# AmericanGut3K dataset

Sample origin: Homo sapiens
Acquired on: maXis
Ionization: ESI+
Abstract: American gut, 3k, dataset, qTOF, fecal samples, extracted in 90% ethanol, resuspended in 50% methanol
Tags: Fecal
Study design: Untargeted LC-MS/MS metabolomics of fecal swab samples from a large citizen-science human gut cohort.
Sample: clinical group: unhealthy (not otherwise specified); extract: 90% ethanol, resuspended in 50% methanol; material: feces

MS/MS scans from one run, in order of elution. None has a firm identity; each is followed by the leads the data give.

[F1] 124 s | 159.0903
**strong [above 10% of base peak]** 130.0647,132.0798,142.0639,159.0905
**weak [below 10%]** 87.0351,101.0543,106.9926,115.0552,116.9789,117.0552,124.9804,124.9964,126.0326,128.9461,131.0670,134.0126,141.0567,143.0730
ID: Losses from the precursor: NH3 to 142.0639, HCN to 132.0798. Low-mass fragments fit 132.0798 C9H10N+, 130.0647 C9H8N+, 117.0552 C5H9O3+. No formula scored well. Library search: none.

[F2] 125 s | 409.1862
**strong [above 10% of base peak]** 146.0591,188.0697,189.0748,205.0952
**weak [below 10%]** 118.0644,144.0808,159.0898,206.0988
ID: Composition C22H25N4O4+; not identified further. Estimated probability 0.99.
Peak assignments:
- m/z 188.0697 C11H10NO2+
- m/z 146.0591 C9H8NO+

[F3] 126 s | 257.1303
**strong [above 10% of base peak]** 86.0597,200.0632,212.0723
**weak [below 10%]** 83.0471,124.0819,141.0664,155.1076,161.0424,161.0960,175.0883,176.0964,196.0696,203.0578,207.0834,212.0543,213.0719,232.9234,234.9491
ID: Losses from the precursor: C2H7N to 212.0723. Low-mass fragments fit 86.0597 C4H8NO+. Candidate ion formulas, none certain: C12H21N2O2S+ (score 0.15, explains 46%). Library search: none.

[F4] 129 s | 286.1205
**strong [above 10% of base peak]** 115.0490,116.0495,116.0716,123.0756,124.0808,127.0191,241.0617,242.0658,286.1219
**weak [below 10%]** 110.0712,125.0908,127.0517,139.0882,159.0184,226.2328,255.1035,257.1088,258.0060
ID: Losses from the precursor: C2H7N to 241.0617. Low-mass fragments fit 115.0490 C4H7N2O2+. No formula scored well. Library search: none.

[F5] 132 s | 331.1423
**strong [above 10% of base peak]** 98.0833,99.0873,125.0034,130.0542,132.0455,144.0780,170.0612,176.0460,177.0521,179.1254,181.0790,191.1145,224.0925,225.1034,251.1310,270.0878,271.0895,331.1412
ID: No formula scored well. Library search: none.

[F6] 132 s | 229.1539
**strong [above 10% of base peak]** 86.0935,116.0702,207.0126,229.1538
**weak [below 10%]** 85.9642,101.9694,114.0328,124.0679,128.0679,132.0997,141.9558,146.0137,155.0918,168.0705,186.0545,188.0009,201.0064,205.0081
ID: Composition C11H21N2O3+; not identified further. A better scan would help confirm this.

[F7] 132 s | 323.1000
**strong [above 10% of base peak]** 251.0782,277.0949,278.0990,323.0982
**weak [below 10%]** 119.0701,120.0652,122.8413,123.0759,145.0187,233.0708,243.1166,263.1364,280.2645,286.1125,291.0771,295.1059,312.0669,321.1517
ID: Tentative composition C11H20N2O7P+. Estimated probability 0.58.
Ranked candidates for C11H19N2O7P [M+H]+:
- CC(C)(C)c1onc(OCP(=O)(O)O)c1CC(N)C(=O)O: 38%
- something else: 62%
Peak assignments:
- m/z 323.0982 precursor
- m/z 295.1059 C10H20N2O6P+
- m/z 277.0949 C10H18N2O5P+
- m/z 251.0782 C8H16N2O5P+
- m/z 123.0759 C3H11N2O3+
- m/z 120.0652 C4H10NO3+
- m/z 119.0701 C5H11O3+

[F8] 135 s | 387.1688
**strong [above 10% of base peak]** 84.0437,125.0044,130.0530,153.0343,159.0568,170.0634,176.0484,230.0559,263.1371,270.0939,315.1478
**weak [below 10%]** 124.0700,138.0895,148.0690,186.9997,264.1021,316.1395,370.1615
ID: Low-mass fragments fit 84.0437 C4H6NO+. No formula scored well. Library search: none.

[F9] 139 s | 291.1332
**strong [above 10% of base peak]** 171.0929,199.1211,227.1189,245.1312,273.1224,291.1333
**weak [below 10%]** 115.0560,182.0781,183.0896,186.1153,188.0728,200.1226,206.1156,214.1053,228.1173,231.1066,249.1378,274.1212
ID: Ion C15H19N2O4+, likely [M+H]+ of C15H18N2O4; structure open. Estimated probability 0.83.
Peak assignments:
- m/z 291.1333 precursor
- m/z 273.1224 C15H17N2O3+

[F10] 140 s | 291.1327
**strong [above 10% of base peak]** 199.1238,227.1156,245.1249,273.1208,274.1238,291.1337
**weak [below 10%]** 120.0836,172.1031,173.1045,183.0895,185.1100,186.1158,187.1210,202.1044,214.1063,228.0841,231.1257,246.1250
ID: Tentative composition C15H19N2O4+. A better scan would help confirm this.

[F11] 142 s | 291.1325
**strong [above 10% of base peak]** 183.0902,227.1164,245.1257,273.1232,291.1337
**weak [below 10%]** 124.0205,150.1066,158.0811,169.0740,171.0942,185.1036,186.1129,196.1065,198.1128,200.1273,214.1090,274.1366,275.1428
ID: Tentative composition C15H19N2O4+. Estimated probability 0.57.
Peak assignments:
- m/z 291.1337 precursor
- m/z 273.1232 C15H17N2O3+
- m/z 227.1164 C14H15N2O+
- m/z 198.1128 C10H16NO3+
- m/z 186.1129 C9H16NO3+
- m/z 183.0902 C12H11N2+
- m/z 158.0811 C7H12NO3+

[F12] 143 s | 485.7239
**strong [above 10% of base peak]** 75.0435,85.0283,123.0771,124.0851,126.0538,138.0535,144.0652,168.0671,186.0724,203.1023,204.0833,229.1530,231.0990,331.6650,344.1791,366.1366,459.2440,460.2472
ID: Low-mass fragments fit 144.0652 C6H10NO3+, 85.0283 C4H5O2+, 75.0435 C3H7O2+. No formula scored well. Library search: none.

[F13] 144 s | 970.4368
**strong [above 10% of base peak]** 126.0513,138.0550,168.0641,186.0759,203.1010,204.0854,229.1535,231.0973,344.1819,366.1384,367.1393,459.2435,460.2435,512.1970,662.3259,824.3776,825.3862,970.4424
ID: Losses from the precursor: C6H10O4 to 824.3776. Low-mass fragments fit 138.0550 C7H8NO2+. No formula scored well. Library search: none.

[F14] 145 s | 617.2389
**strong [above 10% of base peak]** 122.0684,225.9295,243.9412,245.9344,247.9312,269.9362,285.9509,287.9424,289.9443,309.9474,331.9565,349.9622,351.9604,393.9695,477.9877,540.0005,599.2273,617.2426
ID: Losses from the precursor: H2O to 599.2273. No formula scored well. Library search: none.

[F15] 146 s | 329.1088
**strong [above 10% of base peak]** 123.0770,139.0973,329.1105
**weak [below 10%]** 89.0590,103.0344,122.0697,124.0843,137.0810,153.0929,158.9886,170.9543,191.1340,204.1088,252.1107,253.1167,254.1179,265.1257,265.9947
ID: Low-mass fragments fit 139.0973 C6H11N4+, 89.0590 C4H9O2+. No formula scored well. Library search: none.

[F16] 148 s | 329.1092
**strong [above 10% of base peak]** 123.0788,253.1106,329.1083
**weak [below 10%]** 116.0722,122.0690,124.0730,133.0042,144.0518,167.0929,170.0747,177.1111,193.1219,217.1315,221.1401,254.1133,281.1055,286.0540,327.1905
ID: Losses from the precursor: CH4S to 281.1055. No formula scored well. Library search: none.

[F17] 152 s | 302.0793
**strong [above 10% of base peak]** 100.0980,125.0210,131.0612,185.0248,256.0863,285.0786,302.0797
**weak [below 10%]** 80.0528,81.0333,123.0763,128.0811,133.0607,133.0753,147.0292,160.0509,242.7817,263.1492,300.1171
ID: Composition C11H16N3O5S+; not identified further.

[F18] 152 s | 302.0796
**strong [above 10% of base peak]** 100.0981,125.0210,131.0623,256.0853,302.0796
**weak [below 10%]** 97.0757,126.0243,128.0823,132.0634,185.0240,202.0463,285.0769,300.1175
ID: Composition C11H16N3O5S+; not identified further.

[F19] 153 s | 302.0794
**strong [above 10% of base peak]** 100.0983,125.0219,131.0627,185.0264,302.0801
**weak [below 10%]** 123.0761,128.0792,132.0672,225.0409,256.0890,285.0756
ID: [M+H]+ of C11H15N3O5S, probably CNC(=C[N+](=O)[O-])NCCSCc1ccc(C(=O)O)o1. Class: Furans. Estimated probability 0.75.
Ranked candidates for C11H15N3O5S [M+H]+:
- CNC(=C[N+](=O)[O-])NCCSCc1ccc(C(=O)O)o1: 75%
- something else: 25%
Peak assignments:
- m/z 302.0801 precursor
- m/z 185.0264 C8H9O3S+ (*CCSCc1ccc(C(=O)O)o1)
- m/z 131.0627 C5H11N2S+
- m/z 125.0219 C4H3N3O2+•
- m/z 123.0761 C3H11N2O3+

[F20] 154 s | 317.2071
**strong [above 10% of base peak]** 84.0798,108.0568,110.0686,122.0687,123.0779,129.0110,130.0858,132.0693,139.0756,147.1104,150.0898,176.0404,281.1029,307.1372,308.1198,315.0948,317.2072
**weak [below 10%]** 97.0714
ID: Tentative composition C15H29N2O5+. A better scan would help confirm this.

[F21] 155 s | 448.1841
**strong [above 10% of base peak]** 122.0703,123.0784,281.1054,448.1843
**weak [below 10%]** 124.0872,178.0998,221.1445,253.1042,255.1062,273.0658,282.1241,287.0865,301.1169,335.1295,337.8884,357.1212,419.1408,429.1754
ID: Losses from the precursor: C3H9NO2 to 357.1212. Low-mass fragments fit 122.0703 C6H8N3+. No formula scored well. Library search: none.

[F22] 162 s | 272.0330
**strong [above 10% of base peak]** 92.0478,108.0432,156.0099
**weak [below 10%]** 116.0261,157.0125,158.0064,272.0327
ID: [M+H]+ of C9H10N4O2S2; best candidate, uncertain: sulfamethizole, Cc1nnc(NS(=O)(=O)c2ccc(N)cc2)s1. The selected precursor is its M+1 isotope peak. Estimated probability 0.54.

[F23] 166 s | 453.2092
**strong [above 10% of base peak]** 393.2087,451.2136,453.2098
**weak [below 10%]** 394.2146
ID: Tentative composition C24H31F2O6+. A better scan would help confirm this.

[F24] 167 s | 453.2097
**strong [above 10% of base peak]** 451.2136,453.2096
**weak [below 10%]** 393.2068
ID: Tentative composition C24H31F2O6+. A better scan would help confirm this. Some main peaks are unassigned, so the spectrum may be mixed.

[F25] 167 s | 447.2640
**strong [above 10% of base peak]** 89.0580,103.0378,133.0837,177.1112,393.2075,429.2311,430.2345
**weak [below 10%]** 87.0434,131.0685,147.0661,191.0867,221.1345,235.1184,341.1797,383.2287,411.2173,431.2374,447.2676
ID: Low-mass fragments fit 103.0378 C4H7O3+, 87.0434 C4H7O2+. No formula scored well. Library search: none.
